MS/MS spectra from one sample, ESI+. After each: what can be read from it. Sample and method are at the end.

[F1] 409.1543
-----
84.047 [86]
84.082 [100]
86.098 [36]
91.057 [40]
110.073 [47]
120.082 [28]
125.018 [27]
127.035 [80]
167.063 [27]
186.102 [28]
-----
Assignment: Ion formula probably C18H25N4O5S+. This spectrum alone may not be enough to confirm it. (p = 0.51). Observed at 2.2 min.
Annotated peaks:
  84.047: C4H6NO+
  84.082: C5H10N+
  86.098: C5H12N+
  91.057: C4H11S+
  110.073: C5H8N3+
  120.082: C8H10N+
  125.018: C5H5N2S+

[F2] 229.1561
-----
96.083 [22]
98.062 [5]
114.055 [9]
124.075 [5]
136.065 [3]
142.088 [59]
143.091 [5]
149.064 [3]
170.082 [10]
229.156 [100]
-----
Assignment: Tentatively Tmap, CC(C(=O)N1CCCC1C(=O)[O-])[N+](C)(C)C (C11H21N2O3, [M]+). (p = 0.65). Observed at 0.9 min.
Annotated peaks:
  96.083: C6H10N+ (loss of C5H11NO3)
  98.062: C5H8NO+ (loss of C6H13NO2)
  114.055: C5H8NO2+ (loss of C6H13NO)
  142.088: C7H12NO2+ (loss of C4H9NO)
  170.082: C8H12NO3+ (loss of C3H9N)
  229.156: precursor
Possible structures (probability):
  0.65 Tmap, CC(C(=O)N1CCCC1C(=O)[O-])[N+](C)(C)C as [M]+
  0.03 C[N+](C)(C)CCC(=O)N1CCCC1C(=O)O as [M]+ (in silico)
  0.32 none of these

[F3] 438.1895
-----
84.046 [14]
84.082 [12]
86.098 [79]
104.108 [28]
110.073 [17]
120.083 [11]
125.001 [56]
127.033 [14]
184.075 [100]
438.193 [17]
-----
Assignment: A weak lead: LPC 10:3;O2, C18H32NO9P, [M+H]+. (p = 0.57). Observed at 2.2 min.
Annotated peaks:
  84.046: C4H6NO+
  84.082: C5H10N+
  86.098: C5H12N+
  104.108: C5H14NO+
  120.083: C8H10N+
  125.001: C2H6O4P+
  184.075: C5H15NO4P+
  438.193: precursor

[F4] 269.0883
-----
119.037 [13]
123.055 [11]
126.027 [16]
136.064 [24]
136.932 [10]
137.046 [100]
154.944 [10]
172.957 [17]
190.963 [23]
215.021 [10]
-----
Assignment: Ion C10H13N4O5+, likely [M+H]+ of C10H12N4O5; structure open. Likely class: Purine nucleosides. (p = 0.90). Observed at 1.1 min.
Annotated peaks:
  119.037: C5H3N4+ (loss of C5H10O5)
  123.055: C6H7N2O+ (loss of C4H6N2O4)
  136.064: C4H10NO4+ (loss of C6H3N3O)
Possible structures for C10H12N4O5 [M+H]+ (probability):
  0.26 Inosine, O=c1nc[nH]c2c1ncn2C1OC(CO)C(O)C1O
  0.14 Allopurinol riboside, OCC1OC(n2ncc3c(O)ncnc32)C(O)C1O
  0.60 none of these

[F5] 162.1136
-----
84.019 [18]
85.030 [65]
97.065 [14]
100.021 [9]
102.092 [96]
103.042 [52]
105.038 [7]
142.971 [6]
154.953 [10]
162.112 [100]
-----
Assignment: Ion formula C7H16NO3+; adduct and structure open. Likely class: Organonitrogen compounds. This scan alone may not settle the call. (p = 0.95). Observed at 1.0 min.
Annotated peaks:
  85.030: C4H5O2+ (loss of C3H11NO)
  97.065: C6H9O+ (loss of CH7NO2)
  102.092: C5H12NO+ (loss of C2H4O2)
  162.112: precursor

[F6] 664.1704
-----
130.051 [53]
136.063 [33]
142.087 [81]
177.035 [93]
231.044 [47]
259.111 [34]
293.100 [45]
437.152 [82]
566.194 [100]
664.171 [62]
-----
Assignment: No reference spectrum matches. Formula: undetermined. Precursor loses H3PO4 to 566.194. Observed at 2.2 min.

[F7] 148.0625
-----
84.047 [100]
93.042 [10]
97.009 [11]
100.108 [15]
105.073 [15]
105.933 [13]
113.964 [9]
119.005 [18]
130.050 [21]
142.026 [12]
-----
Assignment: Ion formula probably C5H10NO4+. This scan alone may not settle the call. (p = 0.70). Observed at 2.1 min.
Annotated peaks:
  84.047: C4H6NO+ (loss of CH2O2 + H2O)
  130.050: C5H8NO3+ (loss of H2O)
Possible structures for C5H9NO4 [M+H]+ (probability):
  0.42 glutamic acid, NC(CCC(=O)O)C(=O)O
  0.58 none of these

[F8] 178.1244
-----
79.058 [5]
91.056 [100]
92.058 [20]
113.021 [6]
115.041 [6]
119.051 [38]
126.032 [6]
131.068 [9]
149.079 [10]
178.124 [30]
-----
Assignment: Ion formula C11H16NO+; adduct and structure open. This scan alone may not settle the call. (p = 0.96). Observed at 2.1 min.
Annotated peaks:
  91.056: C7H7+ (loss of C4H9NO)
  119.051: C8H7O+ (loss of C3H9N)
  178.124: precursor

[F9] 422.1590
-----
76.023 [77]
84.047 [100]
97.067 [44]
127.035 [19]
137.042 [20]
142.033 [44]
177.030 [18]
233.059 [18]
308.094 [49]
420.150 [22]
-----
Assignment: Ion C16H28N3O8S+, likely [M+H]+ of C16H27N3O8S; structure open. This scan alone may not settle the call. (p = 0.71). Observed at 2.1 min.
Annotated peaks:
  76.023: C2H6NS+
  84.047: C4H6NO+
  97.067: C6H9O+
  142.033: C6H8NOS+
  177.030: C8H5N2O3+

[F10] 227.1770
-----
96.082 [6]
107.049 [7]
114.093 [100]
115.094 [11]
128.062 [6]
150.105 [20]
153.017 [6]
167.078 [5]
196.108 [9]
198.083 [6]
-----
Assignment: Ion formula probably C12H23N2O2+. This scan alone may not settle the call. (p = 0.80). Observed at 2.2 min.
Annotated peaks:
  96.082: C6H10N+ (loss of C6H13NO2)
  107.049: C7H7O+ (loss of C5H16N2O)
  114.093: C6H12NO+ (loss of C6H11NO)

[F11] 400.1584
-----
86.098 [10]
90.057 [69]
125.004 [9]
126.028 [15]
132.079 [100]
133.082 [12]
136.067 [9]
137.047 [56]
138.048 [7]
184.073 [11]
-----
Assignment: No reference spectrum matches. Formula: undetermined. Low-mass fragments fit 90.057 C3H8NO2+, 86.098 C5H12N+. Observed at 0.7 min.

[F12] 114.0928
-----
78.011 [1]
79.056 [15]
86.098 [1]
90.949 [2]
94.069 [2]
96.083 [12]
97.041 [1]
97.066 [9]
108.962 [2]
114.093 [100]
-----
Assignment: Tentatively Caprolactam, OC1=NCCCCC1 (C6H11NO, [M+H]+). This scan alone may not settle the call. (p = 0.62). Observed at 2.2 min.
Annotated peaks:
  79.056: C6H7+ (loss of H2O + NH3)
  86.098: C5H12N+ (loss of CO)
  96.083: C6H10N+ (loss of H2O)
  97.066: C6H9O+ (loss of NH3)
  114.093: precursor
Possible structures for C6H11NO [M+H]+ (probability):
  0.62 Caprolactam, OC1=NCCCCC1
  0.03 Cyclohexanone oxime, ON=C1CCCCC1
  0.35 none of these

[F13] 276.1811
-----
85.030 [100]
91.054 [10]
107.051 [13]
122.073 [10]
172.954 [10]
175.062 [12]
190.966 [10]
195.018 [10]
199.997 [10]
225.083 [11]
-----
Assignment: Ion formula probably C13H26NO5+. This scan alone may not settle the call. (p = 0.89). Observed at 2.0 min.
Annotated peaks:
  85.030: C4H5O2+ (loss of C9H21NO3)
  91.054: C7H7+ (loss of C6H19NO5)
  107.051: C7H7O+ (loss of C6H19NO4)
  175.062: C7H11O5+ (loss of C6H15N)

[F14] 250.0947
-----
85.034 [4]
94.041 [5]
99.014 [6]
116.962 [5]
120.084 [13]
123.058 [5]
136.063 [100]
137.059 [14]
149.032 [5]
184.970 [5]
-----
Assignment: Ion C10H12N5O3+, likely [M+H]+ of C10H11N5O3; structure open. (p = 0.83). Observed at 0.7 min.
Annotated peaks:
  94.041: C4H4N3+ (loss of C6H8N2O3)
  120.084: C8H10N+ (loss of C2H2N4O3)
  123.058: C6H7N2O+ (loss of C4H5N3O2)
  136.063: C5H6N5+ (loss of C5H6O3)
Possible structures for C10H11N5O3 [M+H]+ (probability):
  0.06 Nc1ncnc2c1ncn2C1OC(CO)C2OC21
  0.06 2-(6-aminopurin-9-yl)-5-methylideneoxolane-3,4-diol, C=C1OC(n2cnc3c(N)ncnc32)C(O)C1O
  0.88 none of these

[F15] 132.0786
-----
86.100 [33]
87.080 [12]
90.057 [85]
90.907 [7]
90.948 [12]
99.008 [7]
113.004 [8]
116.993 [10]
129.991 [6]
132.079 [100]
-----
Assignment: [M+H]+ of C4H9N3O2, probably Creatine, CN(CC(=O)O)C(=N)N. Likely class: Carboxylic acids and derivatives. This scan alone may not settle the call. (p = 0.80). Observed at 1.4 min.
Annotated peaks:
  90.057: C3H8NO2+ (loss of CH2N2)
  132.079: precursor
Possible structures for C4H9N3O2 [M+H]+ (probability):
  0.80 Creatine, CN(CC(=O)O)C(=N)N
  0.20 none of these

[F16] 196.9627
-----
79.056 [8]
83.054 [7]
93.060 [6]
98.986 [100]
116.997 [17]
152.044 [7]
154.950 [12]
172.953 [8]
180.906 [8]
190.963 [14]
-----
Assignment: Reads as inorganic or metal-containing ion. This scan alone may not settle the call. (p = 0.72). Observed at 1.0 min.

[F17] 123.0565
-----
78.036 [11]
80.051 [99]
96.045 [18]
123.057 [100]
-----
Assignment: [M+H]+ of C6H6N2O, probably Nicotinamide, NC(=O)c1cccnc1. Likely class: Pyridines and derivatives. This scan alone may not settle the call. (p = 0.78). Observed at 1.8 min.
Annotated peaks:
  78.036: C5H4N+ (loss of CH3NO)
  80.051: C5H6N+ (loss of HNCO)
  96.045: C5H6NO+ (loss of HCN)
  123.057: precursor
Possible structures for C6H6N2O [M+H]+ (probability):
  0.78 Nicotinamide, NC(=O)c1cccnc1
  0.22 none of these

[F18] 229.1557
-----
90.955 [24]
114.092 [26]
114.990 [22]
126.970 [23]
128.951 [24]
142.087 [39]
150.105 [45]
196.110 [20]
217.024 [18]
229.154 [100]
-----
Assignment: Ion formula probably C11H21N2O3+. This scan alone may not settle the call. Observed at 2.1 min.

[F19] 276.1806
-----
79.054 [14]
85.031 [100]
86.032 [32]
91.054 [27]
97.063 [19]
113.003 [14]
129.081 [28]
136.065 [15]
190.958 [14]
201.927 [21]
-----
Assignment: Ion formula probably C13H26NO5+. This scan alone may not settle the call. Observed at 1.4 min.

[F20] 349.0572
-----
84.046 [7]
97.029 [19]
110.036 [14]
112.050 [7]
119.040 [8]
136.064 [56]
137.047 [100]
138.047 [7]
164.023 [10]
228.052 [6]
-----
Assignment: Tentatively Inosine-5'-monophosphate, O=c1nc[nH]c2c1ncn2C1OC(COP(=O)(O)O)C(O)C1O or a related isomer (C10H13N4O8P, [M+H]+). (p = 0.56). Observed at 1.6 min.
Annotated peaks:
  84.046: C4H6NO+
  97.029: C5H5O2+
  112.050: C4H6N3O+
Possible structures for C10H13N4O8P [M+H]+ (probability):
  0.36 Inosine-5'-monophosphate, O=c1nc[nH]c2c1ncn2C1OC(COP(=O)(O)O)C(O)C1O
  0.06 inosine 3'-monophosphate, O=P(O)(O)OC1C(CO)OC(n2cnc3c(O)ncnc32)C1O
  0.04 O=P(O)(O)OCC1OC(n2cnc3nc(O)ncc32)C(O)C1O
  0.03 Inosine 2'-phosphate, O=c1nc[nH]c2c1ncn2C1OC(CO)C(O)C1OP(=O)(O)O
  0.51 none of these

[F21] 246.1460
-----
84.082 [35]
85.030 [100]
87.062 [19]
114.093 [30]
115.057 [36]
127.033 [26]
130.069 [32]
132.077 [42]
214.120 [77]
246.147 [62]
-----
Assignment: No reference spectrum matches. Formula: undetermined. Precursor loses CH4O to 214.120. Low-mass fragments fit 85.030 C4H5O2+, 84.082 C5H10N+. Commonly read as 84.082 (lysine or pipecolate immonium), though other structures fit. Observed at 2.2 min.

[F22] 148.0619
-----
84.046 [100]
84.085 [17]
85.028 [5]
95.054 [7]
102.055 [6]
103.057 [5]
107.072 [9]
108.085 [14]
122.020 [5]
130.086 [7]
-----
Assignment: [M+H]+ of C5H9NO4, probably glutamic acid, NC(CCC(=O)O)C(=O)O. This scan alone may not settle the call. (p = 0.90). Observed at 0.9 min.
Annotated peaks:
  84.046: C4H6NO+ (loss of CH2O2 + H2O)
  85.028: C4H5O2+ (loss of CH5NO2)
  102.055: C4H8NO2+ (loss of CH2O2)
Possible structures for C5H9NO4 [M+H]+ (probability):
  0.90 glutamic acid, NC(CCC(=O)O)C(=O)O
  0.10 none of these

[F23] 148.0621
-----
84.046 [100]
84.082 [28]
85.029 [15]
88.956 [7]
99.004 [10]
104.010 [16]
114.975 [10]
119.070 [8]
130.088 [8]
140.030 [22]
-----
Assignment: Ion C5H10NO4+, likely [M+H]+ of C5H9NO4; structure open. (p = 0.70). Observed at 1.5 min.
Annotated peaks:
  84.046: C4H6NO+ (loss of CH2O2 + H2O)
  85.029: C4H5O2+ (loss of CH5NO2)
Possible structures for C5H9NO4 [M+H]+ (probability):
  0.23 glutamic acid, NC(CCC(=O)O)C(=O)O
  0.03 4-Hydroxyglutamate semialdehyde, NC(CC(O)C=O)C(=O)O
  0.74 none of these

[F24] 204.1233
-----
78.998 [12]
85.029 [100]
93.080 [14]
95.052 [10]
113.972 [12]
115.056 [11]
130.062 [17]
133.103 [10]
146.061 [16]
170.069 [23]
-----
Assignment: Ion formula probably C9H18NO4+. (p = 0.84). Observed at 2.2 min.
Annotated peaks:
  85.029: C4H5O2+ (loss of C5H13NO2)
  115.056: C9H7+ (loss of H11NO4)

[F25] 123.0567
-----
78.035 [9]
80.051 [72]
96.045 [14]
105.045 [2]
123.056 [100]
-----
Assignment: [M+H]+ of C6H6N2O, probably Nicotinamide, NC(=O)c1cccnc1. Likely class: Pyridines and derivatives. This scan alone may not settle the call. (p = 0.74). Observed at 1.2 min.
Annotated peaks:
  78.035: C5H4N+ (loss of CH3NO)
  80.051: C5H6N+ (loss of HNCO)
  96.045: C5H6NO+ (loss of HCN)
  123.056: precursor
Possible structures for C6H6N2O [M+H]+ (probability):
  0.74 Nicotinamide, NC(=O)c1cccnc1
  0.26 none of these

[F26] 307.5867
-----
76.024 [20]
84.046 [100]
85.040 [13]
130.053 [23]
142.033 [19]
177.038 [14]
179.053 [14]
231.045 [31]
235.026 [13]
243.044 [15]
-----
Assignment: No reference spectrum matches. Formula: undetermined. Low-mass fragments fit 85.040 C3H5N2O+, 84.046 C4H6NO+. Commonly read as 84.046 (glutamate or glutamine fragment), though other structures fit. Observed at 0.8 min.

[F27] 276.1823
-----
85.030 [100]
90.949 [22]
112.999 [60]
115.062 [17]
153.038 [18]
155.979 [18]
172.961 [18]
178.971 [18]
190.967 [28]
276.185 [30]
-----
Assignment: Ion formula probably C13H26NO5+. This scan alone may not settle the call. Much of the strong signal is not assigned to this ion. Observed at 0.9 min.

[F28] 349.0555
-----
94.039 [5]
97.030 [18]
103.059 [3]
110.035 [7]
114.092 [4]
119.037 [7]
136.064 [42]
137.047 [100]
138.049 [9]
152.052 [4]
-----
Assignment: Tentatively Inosine-5'-monophosphate, O=c1nc[nH]c2c1ncn2C1OC(COP(=O)(O)O)C(O)C1O (C10H13N4O8P, [M+H]+). Likely class: Purine nucleotides. (p = 0.64). Observed at 2.1 min.
Annotated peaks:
  94.039: C4H4N3+
  97.030: C5H5O2+
  110.035: C4H4N3O+
Possible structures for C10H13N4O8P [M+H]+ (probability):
  0.64 Inosine-5'-monophosphate, O=c1nc[nH]c2c1ncn2C1OC(COP(=O)(O)O)C(O)C1O
  0.36 none of these

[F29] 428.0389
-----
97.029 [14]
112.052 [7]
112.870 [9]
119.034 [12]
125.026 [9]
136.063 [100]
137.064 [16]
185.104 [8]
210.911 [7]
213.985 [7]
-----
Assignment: [M+H]+ of C10H15N5O10P2; probably Adenosine 5'-diphosphate, Nc1ncnc2c1ncn2C1OC(COP(=O)(O)OP(=O)(O)O)C(O)C1O or a near isomer. Likely class: Purine nucleotides. (p = 0.78). Observed at 1.9 min.
Annotated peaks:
  97.029: C5H5O2+
  119.034: C4H7O4+
  185.104: C7H13N4O2+
Possible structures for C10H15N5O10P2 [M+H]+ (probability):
  0.26 Adenosine 5'-diphosphate, Nc1ncnc2c1ncn2C1OC(COP(=O)(O)OP(=O)(O)O)C(O)C1O
  0.14 Adenosine 3',5'-diphosphate, Nc1ncnc2c1ncn2C1OC(COP(=O)(O)O)C(OP(=O)(O)O)C1O
  0.08 adenosine-2'-5'-diphosphate, Nc1ncnc2c1ncn2C1OC(COP(=O)(O)O)C(O)C1OP(=O)(O)O
  0.52 none of these

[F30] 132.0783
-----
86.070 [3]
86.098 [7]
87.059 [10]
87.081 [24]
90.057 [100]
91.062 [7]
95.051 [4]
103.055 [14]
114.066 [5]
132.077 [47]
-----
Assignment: Tentatively Creatine, CN(CC(=O)O)C(=N)N (C4H9N3O2, [M+H]+). Likely class: Carboxylic acids and derivatives. This scan alone may not settle the call. (p = 0.62). Observed at 0.9 min.
Annotated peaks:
  90.057: C3H8NO2+ (loss of CH2N2)
  114.066: C4H8N3O+ (loss of H2O)
  132.077: precursor
Possible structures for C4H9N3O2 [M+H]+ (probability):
  0.62 Creatine, CN(CC(=O)O)C(=N)N
  0.04 2-carbamimidamidopropanoic acid, CC(NC(=N)N)C(=O)O
  0.03 2-[[(E)-aminomethylideneamino]-methylamino]acetic acid, CN(CC(=O)O)N=CN
  0.31 none of these

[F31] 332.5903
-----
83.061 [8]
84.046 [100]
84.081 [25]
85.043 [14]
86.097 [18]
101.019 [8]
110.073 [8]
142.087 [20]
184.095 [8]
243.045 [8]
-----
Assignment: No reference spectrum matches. Formula: undetermined. Low-mass fragments fit 86.097 C5H12N+, 84.081 C5H10N+. Commonly read as 86.097 (leucine or isoleucine immonium), 84.081 (lysine or pipecolate immonium), though other structures fit. Observed at 2.2 min.

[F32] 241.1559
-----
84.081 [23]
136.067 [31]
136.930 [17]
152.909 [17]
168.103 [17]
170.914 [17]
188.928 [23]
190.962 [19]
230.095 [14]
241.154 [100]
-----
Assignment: Ion formula probably C12H21N2O3+. This scan alone may not settle the call. Observed at 0.8 min.

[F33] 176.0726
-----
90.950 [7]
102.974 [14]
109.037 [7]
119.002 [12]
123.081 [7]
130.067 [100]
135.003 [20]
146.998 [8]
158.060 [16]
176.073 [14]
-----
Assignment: Ion C10H10NO2+, likely [M+H]+ of C10H9NO2; structure open. (p = 0.70). Observed at 2.1 min.
Annotated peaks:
  130.067: C9H8N+ (loss of CH2O2)
  158.060: C10H8NO+ (loss of H2O)
  176.073: precursor

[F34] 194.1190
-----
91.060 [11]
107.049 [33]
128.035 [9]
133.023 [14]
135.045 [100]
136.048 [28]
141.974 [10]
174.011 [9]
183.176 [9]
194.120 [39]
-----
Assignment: Ion formula C11H16NO2+; adduct and structure open. This scan alone may not settle the call. (p = 0.96). Observed at 2.1 min.
Annotated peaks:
  107.049: C7H7O+ (loss of C4H9NO)
  135.045: C8H7O2+ (loss of C3H9N)
  194.120: precursor

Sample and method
Organism: Mus musculus
Acquired on: maXis
Preparation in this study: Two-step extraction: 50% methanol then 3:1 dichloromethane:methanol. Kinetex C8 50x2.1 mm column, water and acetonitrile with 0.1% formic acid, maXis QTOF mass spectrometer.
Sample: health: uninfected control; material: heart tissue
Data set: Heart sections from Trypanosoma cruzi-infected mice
